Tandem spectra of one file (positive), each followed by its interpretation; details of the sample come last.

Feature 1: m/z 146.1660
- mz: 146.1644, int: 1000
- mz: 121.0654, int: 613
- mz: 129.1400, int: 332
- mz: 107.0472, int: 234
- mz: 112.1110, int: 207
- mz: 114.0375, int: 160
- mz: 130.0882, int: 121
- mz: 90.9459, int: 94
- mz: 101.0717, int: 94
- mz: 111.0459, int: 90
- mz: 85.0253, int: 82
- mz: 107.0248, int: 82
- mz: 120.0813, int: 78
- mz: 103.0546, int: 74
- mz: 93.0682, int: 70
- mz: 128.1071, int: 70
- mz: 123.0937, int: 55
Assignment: Mass differences fit NH3 to 129.1400. Formula: undetermined. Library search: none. It comes off at 66 s.

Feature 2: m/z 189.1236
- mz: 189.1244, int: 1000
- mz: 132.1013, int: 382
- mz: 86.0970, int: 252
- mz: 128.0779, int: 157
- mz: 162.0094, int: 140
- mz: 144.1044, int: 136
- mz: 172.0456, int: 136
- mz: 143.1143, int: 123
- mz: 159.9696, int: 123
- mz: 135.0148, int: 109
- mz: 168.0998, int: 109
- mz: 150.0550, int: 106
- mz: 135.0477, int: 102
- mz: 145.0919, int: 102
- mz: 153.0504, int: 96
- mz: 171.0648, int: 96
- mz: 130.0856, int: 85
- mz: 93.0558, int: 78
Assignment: Fragments: 132.1013 C6H14NO2+, 130.0856 C6H12NO2+, 86.0970 C5H12N+. Likely formula C8H16N2O3 ([M+H]+, ion C8H17N2O3+). It comes off at 63 s.

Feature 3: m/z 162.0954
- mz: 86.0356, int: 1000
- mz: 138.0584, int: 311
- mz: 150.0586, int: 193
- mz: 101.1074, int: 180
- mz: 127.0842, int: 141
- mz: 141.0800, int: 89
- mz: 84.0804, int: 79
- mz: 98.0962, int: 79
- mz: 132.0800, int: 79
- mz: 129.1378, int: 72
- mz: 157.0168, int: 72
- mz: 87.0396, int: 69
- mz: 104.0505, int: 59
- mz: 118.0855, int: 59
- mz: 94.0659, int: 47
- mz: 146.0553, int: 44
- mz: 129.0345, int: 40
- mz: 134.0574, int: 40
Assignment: Low-mass fragments fit 101.1074 C5H13N2+, 98.0962 C6H12N+, 84.0804 C5H10N+. Formula: undetermined. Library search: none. It comes off at 66 s.

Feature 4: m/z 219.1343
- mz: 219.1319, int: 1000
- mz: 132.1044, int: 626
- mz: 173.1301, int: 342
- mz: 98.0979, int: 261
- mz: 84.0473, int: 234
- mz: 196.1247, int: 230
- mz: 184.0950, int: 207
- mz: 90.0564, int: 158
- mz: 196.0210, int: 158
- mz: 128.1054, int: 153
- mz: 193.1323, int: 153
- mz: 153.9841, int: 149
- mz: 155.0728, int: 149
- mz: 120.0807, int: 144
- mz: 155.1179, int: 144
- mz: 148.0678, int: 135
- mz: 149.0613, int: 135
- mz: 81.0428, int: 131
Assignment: Mass differences fit CH2O2 to 173.1301, CH2O2 + H2O to 155.1179. Low-mass fragments fit 155.1179 C8H15N2O+. Formula: undetermined. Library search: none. It comes off at 72 s.

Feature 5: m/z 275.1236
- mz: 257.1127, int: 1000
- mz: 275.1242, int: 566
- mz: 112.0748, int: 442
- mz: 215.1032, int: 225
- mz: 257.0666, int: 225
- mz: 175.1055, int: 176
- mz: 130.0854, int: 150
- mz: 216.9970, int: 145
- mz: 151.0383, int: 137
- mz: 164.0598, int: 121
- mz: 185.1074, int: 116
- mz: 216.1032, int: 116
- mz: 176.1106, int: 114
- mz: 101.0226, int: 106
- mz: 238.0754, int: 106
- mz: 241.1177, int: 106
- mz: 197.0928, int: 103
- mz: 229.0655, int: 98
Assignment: Mass differences fit H2O to 257.1127, C2H4O2 to 215.1032. Fragments: 257.1127 C11H17N2O5+, 215.1032 C9H15N2O4+, 112.0748 C6H10NO+. Likely formula C11H18N2O6 ([M+H]+, ion C11H19N2O6+). It comes off at 68 s.
Ranked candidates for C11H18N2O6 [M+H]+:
  Palythine-serine, COC1=C(N)CC(O)(CO)CC1=NC(CO)C(=O)O 0.22
  CC(=O)NCCCC(NC(=O)CCC(=O)O)C(=O)O (in silico) 0.08
  other 0.70

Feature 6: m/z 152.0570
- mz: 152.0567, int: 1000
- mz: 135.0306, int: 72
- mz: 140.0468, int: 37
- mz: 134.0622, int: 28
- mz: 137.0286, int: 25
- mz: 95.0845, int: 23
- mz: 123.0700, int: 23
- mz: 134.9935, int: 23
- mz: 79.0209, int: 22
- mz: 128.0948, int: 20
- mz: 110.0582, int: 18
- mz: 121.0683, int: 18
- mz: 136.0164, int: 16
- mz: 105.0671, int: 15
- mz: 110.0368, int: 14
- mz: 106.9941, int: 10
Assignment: Mass differences fit NH3 to 135.0306. Ion formula C5H6N5O+; adduct and structure open. A better scan would help confirm this. It comes off at 71 s.

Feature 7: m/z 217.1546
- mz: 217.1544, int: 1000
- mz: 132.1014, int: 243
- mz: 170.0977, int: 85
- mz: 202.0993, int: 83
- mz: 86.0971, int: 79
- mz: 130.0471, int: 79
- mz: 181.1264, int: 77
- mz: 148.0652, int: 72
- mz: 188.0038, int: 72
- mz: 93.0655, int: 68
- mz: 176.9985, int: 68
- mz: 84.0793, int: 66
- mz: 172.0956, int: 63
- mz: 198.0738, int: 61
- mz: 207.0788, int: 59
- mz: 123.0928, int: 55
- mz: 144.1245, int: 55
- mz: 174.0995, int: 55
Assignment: Low-mass fragments fit 144.1245 C5H14N5+, 86.0971 C5H12N+. Formula: undetermined. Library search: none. It comes off at 66 s.

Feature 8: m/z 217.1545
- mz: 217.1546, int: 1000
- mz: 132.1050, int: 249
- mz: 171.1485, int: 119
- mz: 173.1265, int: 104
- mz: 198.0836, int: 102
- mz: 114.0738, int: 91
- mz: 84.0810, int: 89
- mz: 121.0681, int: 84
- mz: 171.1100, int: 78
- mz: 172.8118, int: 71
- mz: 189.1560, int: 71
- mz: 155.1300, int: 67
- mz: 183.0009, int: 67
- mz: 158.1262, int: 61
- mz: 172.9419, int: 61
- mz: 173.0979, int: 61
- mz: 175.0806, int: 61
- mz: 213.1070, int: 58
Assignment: Mass differences fit CH2O2 to 171.1485. Tentative composition C10H21N2O3+. Another ion of the same compound would help confirm this. It comes off at 65 s.

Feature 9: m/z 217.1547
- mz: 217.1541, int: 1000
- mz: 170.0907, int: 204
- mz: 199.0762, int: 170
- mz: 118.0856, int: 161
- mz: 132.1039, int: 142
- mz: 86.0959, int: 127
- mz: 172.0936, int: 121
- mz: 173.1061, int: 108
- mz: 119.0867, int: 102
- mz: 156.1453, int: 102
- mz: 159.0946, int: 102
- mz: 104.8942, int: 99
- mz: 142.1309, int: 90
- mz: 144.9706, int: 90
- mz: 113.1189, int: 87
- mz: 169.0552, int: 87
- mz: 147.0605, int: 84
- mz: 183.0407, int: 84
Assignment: Tentative composition C10H21N2O3+. Another ion of the same compound would help confirm this. It comes off at 64 s.

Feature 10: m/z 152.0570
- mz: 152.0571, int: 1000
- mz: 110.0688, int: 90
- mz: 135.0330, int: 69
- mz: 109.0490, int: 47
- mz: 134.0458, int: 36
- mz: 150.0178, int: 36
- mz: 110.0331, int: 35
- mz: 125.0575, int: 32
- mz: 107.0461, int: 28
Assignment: Mass differences fit H2O to 134.0458. Ion formula C5H6N5O+; adduct and structure open. It comes off at 63 s.

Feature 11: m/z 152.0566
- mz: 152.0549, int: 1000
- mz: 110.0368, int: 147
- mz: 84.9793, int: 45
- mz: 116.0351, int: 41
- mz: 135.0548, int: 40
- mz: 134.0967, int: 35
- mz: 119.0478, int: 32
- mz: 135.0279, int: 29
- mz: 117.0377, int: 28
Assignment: Mass differences fit 2 H2O to 116.0351. Formula: undetermined. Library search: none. It comes off at 64 s.

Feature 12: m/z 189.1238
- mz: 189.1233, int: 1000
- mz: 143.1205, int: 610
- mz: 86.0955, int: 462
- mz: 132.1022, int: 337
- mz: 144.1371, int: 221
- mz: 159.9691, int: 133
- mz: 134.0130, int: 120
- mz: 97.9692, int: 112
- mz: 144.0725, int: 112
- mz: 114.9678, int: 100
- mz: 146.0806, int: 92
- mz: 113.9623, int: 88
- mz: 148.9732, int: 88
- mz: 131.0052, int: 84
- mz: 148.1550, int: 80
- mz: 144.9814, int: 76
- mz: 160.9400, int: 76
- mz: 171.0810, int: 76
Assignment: Assigned ions: 132.1022 C6H14NO2+, 86.0955 C5H12N+. Likely formula C8H16N2O3 ([M+H]+, ion C8H17N2O3+). It comes off at 64 s.

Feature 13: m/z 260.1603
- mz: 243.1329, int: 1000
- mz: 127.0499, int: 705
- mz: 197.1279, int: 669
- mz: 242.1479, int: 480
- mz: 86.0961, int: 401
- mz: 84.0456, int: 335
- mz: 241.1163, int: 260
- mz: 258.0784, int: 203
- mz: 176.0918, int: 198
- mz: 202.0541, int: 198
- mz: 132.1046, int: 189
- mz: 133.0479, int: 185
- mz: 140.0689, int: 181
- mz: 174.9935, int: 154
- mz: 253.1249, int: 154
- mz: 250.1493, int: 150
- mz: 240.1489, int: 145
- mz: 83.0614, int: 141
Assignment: Mass differences fit NH3 to 243.1329. Low-mass fragments fit 127.0499 C5H7N2O2+, 86.0961 C5H12N+. Formula: undetermined. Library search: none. It comes off at 68 s.

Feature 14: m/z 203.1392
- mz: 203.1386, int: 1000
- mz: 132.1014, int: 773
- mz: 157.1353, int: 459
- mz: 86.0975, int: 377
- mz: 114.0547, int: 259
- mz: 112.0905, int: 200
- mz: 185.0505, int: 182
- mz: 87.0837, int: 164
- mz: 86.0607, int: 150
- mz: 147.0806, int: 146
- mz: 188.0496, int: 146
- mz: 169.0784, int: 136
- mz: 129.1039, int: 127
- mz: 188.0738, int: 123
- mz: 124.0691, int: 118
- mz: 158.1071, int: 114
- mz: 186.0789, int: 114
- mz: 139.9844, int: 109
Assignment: Assigned ions: 132.1014 C6H14NO2+, 114.0547 C5H8NO2+, 86.0607 C4H8NO+. Likely formula C9H18N2O3 ([M+H]+, ion C9H19N2O3+). It comes off at 65 s.

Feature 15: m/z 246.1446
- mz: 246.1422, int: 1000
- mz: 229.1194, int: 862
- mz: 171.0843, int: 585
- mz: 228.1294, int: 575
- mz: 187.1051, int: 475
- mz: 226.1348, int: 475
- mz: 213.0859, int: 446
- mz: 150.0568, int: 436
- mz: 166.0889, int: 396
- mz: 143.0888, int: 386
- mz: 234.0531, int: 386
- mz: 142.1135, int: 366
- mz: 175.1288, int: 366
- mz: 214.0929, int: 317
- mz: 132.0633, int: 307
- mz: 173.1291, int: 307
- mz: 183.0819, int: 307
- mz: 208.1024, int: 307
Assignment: Mass differences fit NH3 to 229.1194. Tentative composition C10H20N3O4+. Much of the strong signal is not assigned to this ion. It comes off at 69 s.

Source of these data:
Organism or sample type: Mus musculus
Acquired on: Bruker impact HD (Q-TOF)
Preparation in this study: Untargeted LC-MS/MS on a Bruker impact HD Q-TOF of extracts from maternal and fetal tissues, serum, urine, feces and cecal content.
This injection: material: cecum; time: embryonic day 17.5
Title: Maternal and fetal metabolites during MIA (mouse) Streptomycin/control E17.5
